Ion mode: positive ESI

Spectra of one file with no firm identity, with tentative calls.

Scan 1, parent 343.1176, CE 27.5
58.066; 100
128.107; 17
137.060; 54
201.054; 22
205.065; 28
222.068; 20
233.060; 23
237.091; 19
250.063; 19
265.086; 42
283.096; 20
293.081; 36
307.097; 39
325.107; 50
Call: Losses from the precursor: H2O to 325.107, 2 H2O to 307.097, C2H4O2 to 283.096. Composition C19H19O6+; not identified further.

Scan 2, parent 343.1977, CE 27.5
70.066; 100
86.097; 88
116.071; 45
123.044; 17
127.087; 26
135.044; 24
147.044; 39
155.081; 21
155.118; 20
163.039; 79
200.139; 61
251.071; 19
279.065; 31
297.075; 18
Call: Best ion formula, uncertain: C15H27N4O5+.
Structure candidates for C15H26N4O5 [M+H]+, most likely first: Leu-Asn-Pro, CC(C)CC(N)C(=O)NC(CC(N)=O)C(=O)N1CCCC1C(=O)O: 15%; Asn-Ile-Pro, CCC(C)C(NC(=O)C(N)CC(N)=O)C(=O)N1CCCC1C(=O)O: 10%; Asn-Leu-Pro, CC(C)CC(NC(=O)C(N)CC(N)=O)C(=O)N1CCCC1C(=O)O: 7%; Ile-Asn-Pro, CCC(C)C(N)C(=O)NC(CC(N)=O)C(=O)N1CCCC1C(=O)O: 5%; other: 63%

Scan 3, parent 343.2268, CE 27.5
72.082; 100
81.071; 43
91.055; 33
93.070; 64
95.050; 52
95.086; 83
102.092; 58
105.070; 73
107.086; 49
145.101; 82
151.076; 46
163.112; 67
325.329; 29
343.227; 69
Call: Low-mass fragments fit 145.101 C11H13+, 105.070 C8H9+, 95.086 C7H11+.

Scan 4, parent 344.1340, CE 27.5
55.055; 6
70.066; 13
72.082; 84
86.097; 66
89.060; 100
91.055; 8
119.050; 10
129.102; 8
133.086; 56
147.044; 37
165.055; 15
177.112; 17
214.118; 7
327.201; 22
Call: Best ion formula, uncertain: C15H22NO8+.

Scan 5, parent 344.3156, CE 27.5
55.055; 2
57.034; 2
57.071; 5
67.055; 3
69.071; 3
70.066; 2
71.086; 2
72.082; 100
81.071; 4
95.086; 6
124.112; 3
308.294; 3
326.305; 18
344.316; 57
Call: Losses from the precursor: H2O to 326.305. C20H42NO3+; most likely C20H41NO3 as [M+H]+. No structure assigned.

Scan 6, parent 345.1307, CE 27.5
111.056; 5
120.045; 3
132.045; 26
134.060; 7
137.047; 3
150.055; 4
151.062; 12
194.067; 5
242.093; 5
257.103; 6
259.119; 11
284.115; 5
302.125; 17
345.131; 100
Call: Losses from the precursor: HNCO to 302.125. Low-mass fragments fit 151.062 C6H7N4O+, 111.056 C5H7N2O+. Tentative formulas, best first: C15H17N6O4+, score 0.87. Top candidate: [M+H]+ of C15H16N6O4.

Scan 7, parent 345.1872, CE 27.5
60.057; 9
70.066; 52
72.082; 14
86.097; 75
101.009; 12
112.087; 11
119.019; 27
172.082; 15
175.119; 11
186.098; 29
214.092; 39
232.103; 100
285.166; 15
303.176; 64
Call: Losses from the precursor: C2H2O to 303.176, C2H4O2 to 285.166. Low-mass fragments fit 112.087 C5H10N3+, 86.097 C5H12N+.

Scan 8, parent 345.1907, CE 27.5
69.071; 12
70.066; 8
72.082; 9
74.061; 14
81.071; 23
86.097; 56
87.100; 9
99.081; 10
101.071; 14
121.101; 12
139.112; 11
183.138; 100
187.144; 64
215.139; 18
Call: Losses from the precursor: C6H10O5 to 183.138. Low-mass fragments fit 101.071 C4H9N2O+, 86.097 C5H12N+, 81.071 C6H9+.

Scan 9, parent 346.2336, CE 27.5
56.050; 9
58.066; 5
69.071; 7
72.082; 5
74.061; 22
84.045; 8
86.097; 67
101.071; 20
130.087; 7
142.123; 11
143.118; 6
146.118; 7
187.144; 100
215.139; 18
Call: Tentatively Thr-Leu-Ile, CCC(C)C(NC(=O)C(CC(C)C)NC(=O)C(N)C(C)O)C(=O)O or a related isomer (C16H31N3O5, [M+H]+). Class: Polypeptides.
Structure candidates for C16H31N3O5 [M+H]+, most likely first: Thr-Ile-Ile, CCC(C)C(NC(=O)C(NC(=O)C(N)C(C)O)C(C)CC)C(=O)O: 13%; Thr-Ile-Leu, CCC(C)C(NC(=O)C(N)C(C)O)C(=O)NC(CC(C)C)C(=O)O: 7%; Thr-Leu-Ile, CCC(C)C(NC(=O)C(CC(C)C)NC(=O)C(N)C(C)O)C(=O)O: 5%; other: 75%

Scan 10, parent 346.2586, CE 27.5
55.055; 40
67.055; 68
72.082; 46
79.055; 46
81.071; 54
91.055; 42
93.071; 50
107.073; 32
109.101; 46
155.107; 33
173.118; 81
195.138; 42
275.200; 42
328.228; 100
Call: Best ion formula, uncertain: C18H36NO5+.

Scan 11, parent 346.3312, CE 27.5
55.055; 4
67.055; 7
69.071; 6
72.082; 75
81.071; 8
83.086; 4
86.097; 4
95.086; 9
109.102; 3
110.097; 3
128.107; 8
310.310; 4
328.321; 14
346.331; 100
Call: Losses from the precursor: H2O to 328.321. C20H44NO3+; most likely C20H43NO3 as [M+H]+. No structure assigned.

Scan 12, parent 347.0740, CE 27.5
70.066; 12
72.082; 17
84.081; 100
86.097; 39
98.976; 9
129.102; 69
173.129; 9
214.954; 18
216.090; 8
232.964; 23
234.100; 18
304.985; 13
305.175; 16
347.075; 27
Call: Low-mass fragments fit 129.102 C6H13N2O+, 86.097 C5H12N+, 84.081 C5H10N+.

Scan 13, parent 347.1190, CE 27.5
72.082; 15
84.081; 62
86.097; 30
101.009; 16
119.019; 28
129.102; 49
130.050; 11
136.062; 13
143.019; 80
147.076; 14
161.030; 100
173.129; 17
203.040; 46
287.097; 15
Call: Losses from the precursor: C2H4O2 to 287.097. Low-mass fragments fit 129.102 C6H13N2O+, 86.097 C5H12N+, 84.081 C5H10N+.

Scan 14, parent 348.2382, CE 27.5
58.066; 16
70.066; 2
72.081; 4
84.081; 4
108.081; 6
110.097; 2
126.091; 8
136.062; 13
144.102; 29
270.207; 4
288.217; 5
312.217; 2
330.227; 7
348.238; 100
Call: Losses from the precursor: H2O to 330.227, C2H4O2 to 288.217. C17H34NO6+; most likely C17H33NO6 as [M+H]+. No structure assigned.

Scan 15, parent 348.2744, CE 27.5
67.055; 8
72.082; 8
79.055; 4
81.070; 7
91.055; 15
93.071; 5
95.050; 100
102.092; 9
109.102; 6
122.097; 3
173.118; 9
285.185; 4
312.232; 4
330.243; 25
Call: Best ion formula, uncertain: C18H38NO5+.

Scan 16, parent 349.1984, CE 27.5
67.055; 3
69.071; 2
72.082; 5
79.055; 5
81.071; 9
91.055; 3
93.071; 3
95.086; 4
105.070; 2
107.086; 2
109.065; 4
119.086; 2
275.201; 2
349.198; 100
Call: Best ion formula, uncertain: C18H30NaO5+.

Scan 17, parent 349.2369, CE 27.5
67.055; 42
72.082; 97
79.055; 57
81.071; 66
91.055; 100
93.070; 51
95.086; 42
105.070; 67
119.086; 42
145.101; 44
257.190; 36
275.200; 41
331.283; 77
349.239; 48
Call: Low-mass fragments fit 105.070 C8H9+, 91.055 C7H7+, 81.071 C6H9+.

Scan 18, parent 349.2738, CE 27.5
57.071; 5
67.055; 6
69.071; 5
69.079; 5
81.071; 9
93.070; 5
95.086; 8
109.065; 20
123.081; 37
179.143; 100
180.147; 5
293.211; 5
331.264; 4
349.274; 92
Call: Tentatively 12,15-Epoxy-13,14-dimethyleicosa-10,12,14-trienoic acid, CCCCCc1oc(C=CCCCCCCCCC(=O)O)c(C)c1C or a related isomer (C22H36O3, [M+H]+). Class: Fatty Acyls.
Structure candidates for C22H36O3 [M+H]+, most likely first: 12,15-Epoxy-13,14-dimethyleicosa-10,12,14-trienoic acid, CCCCCc1oc(C=CCCCCCCCCC(=O)O)c(C)c1C: 55%; other: 45%

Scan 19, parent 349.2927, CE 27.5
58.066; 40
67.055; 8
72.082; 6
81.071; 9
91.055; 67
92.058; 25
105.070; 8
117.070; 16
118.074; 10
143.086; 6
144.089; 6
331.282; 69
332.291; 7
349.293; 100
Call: Losses from the precursor: H2O to 331.282. Low-mass fragments fit 117.070 C9H9+, 91.055 C7H7+, 81.071 C6H9+.

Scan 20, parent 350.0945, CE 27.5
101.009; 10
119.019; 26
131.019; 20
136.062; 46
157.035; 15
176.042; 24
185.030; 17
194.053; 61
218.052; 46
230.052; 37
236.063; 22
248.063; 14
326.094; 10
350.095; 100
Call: Losses from the precursor: C5H8O4 to 218.052. Low-mass fragments fit 136.062 C5H6N5+. Tentative formulas, best first: C10H16N5O9+, score 0.35.

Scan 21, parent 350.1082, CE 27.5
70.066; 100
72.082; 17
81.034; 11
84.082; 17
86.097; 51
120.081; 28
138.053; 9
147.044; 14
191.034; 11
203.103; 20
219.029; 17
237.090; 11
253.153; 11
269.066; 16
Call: Low-mass fragments fit 120.081 C8H10N+, 86.097 C5H12N+.

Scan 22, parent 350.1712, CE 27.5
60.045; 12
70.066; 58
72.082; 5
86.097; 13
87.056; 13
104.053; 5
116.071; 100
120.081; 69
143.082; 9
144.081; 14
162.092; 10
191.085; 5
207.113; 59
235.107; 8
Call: [M+H]+ of C17H23N3O5; probably Ser-Phe-Pro, NC(CO)C(=O)NC(Cc1ccccc1)C(=O)N1CCCC1C(=O)O or a near isomer.
Structure candidates for C17H23N3O5 [M+H]+, most likely first: Ser-Phe-Pro, NC(CO)C(=O)NC(Cc1ccccc1)C(=O)N1CCCC1C(=O)O: 74%; other: 26%

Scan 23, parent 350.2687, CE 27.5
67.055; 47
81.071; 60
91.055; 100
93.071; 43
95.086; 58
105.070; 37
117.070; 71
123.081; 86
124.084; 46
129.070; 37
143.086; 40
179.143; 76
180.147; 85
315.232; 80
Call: Losses from the precursor: H2O + NH3 to 315.232. Low-mass fragments fit 123.081 C8H11O+, 117.070 C9H9+, 91.055 C7H7+.

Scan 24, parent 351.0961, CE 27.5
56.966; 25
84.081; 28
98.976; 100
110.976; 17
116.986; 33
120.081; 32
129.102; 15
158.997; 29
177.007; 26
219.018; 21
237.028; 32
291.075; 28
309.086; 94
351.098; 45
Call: Reads as calcium adduct ion (CaC12H23O9+).

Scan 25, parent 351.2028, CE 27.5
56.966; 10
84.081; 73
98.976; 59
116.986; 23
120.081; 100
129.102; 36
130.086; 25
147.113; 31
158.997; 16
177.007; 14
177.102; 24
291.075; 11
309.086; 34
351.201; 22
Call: C17H27N4O4+; most likely C17H26N4O4 as [M+H]+. No structure assigned.
Structure candidates for C17H26N4O4 [M+H]+, most likely first: phenylalanylglycyllysine, NCCCCC(NC(=O)CNC(=O)C(N)Cc1ccccc1)C(=O)O: 21%; glycylphenylalanyllysine, NCCCCC(NC(=O)C(Cc1ccccc1)NC(=O)CN)C(=O)O: 18%; Lys-Gly-Phe, NCCCCC(N)C(=O)NCC(=O)NC(Cc1ccccc1)C(=O)O: 8%; Phe-Lys-Gly, NCCCCC(NC(=O)C(N)Cc1ccccc1)C(=O)NCC(=O)O: 6%; Lys-Phe-Gly, NCCCCC(N)C(=O)NC(Cc1ccccc1)C(=O)NCC(=O)O: 5%; other: 42%

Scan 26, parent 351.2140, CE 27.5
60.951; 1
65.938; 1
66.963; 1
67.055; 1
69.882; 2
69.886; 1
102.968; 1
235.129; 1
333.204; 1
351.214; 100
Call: Losses from the precursor: H2O to 333.204. Low-mass fragments fit 67.055 C5H7+.

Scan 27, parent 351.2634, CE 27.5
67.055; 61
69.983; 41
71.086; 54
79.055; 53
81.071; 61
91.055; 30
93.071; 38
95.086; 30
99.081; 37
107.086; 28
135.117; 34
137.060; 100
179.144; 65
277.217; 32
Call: Low-mass fragments fit 135.117 C10H15+, 99.081 C6H11O+, 91.055 C7H7+.

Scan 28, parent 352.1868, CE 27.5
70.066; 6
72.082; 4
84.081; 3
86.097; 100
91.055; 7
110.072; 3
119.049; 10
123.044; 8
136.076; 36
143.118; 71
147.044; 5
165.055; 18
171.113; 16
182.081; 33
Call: Tentatively Gly-Ile-Tyr, CCC(C)C(NC(=O)CN)C(=O)NC(Cc1ccc(O)cc1)C(=O)O or a related isomer (C17H25N3O5, [M+H]+).
Structure candidates for C17H25N3O5 [M+H]+, most likely first: Gly-Leu-Tyr, CC(C)CC(NC(=O)CN)C(=O)NC(Cc1ccc(O)cc1)C(=O)O: 7%; Gly-Ile-Tyr, CCC(C)C(NC(=O)CN)C(=O)NC(Cc1ccc(O)cc1)C(=O)O: 6%; Ile-Gly-Tyr, CCC(C)C(N)C(=O)NCC(=O)NC(Cc1ccc(O)cc1)C(=O)O: 6%; Leu-Gly-Tyr, CC(C)CC(N)C(=O)NCC(=O)NC(Cc1ccc(O)cc1)C(=O)O: 5%; other: 76%

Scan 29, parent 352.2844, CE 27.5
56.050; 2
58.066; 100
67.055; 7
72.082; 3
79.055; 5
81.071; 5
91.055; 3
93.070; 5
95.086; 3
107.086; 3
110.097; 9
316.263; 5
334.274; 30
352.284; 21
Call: Losses from the precursor: H2O to 334.274. C21H38NO3+; most likely C21H37NO3 as [M+H]+. No structure assigned.
